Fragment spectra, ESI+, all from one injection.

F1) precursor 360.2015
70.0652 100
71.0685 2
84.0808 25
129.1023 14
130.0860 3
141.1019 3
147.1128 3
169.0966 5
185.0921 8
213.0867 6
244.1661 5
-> Low-mass fragments fit 129.1023 C6H13N2O+, 84.0808 C5H10N+, 70.0652 C4H8N+. Possible markers: 84.0808 (lysine or pipecolate immonium), 70.0652 (proline immonium). Retention 177 s.

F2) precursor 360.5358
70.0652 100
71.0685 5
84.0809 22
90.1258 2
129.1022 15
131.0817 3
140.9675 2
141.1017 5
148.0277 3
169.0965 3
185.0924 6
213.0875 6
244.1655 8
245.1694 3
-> Low-mass fragments fit 129.1022 C6H13N2O+, 84.0809 C5H10N+, 70.0652 C4H8N+. Possible markers: 84.0809 (lysine or pipecolate immonium), 70.0652 (proline immonium). Retention 178 s.

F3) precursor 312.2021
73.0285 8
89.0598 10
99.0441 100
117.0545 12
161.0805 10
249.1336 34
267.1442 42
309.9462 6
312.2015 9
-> Losses from the precursor: C2H7N to 267.1442. Tentatively CCOC(=O)CCOCCOCCOCCOCCO or a related isomer (C13H26O7, [M+NH4]+). Likely class: Carboxylic acids and derivatives. (p = 0.51). Retention 206 s.
Chance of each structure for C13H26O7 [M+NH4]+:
  CCOC(=O)CCOCCOCCOCCOCCO: 35%
  CCOCCOCCOCCOCCOCCC(=O)O: 24%
  something else: 41%

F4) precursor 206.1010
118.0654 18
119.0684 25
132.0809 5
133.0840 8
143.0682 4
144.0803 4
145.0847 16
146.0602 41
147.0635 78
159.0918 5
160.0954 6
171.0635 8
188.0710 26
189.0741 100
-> Losses from the precursor: NH3 to 189.0741. Ion formula C11H13N2O2+; adduct and structure open. The selected precursor is its M+1 isotope peak. Retention 167 s.

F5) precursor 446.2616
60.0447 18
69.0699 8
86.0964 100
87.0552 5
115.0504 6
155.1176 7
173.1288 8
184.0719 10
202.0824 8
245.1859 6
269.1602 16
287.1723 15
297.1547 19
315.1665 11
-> Fragments: 287.1723 C12H23N4O4+, 86.0964 C5H12N+, 60.0447 C2H6NO+. C19H36N5O7+; most likely C19H35N5O7 as [M+H]+. No structure assigned. Likely class: Polypeptides. (p = 0.90). Retention 237 s.

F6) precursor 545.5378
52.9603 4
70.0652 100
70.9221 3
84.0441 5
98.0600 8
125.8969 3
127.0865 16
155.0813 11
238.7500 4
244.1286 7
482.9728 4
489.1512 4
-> Low-mass fragments fit 155.0813 C7H11N2O2+, 127.0865 C6H11N2O+, 98.0600 C5H8NO+, 70.0652 C4H8N+. Possible markers: 70.0652 (proline immonium). Retention 182 s.

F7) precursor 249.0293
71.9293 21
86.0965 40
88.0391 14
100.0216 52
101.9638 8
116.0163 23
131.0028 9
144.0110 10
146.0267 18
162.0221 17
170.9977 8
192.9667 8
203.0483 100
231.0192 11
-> Likely iron adduct ion: FeC7H15NO5+. (p = 0.89). Retention 67 s.

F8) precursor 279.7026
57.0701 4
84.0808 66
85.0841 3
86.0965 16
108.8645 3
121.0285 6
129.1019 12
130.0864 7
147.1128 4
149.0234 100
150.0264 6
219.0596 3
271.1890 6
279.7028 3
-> Not annotated. Retention 187 s.

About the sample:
Sample origin: Homo sapiens
Instrument: Q Exactive
Clinical group: cystic fibrosis
Study: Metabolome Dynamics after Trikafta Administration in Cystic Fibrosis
Keywords: Cystic fibrosis, TRIKAFTA
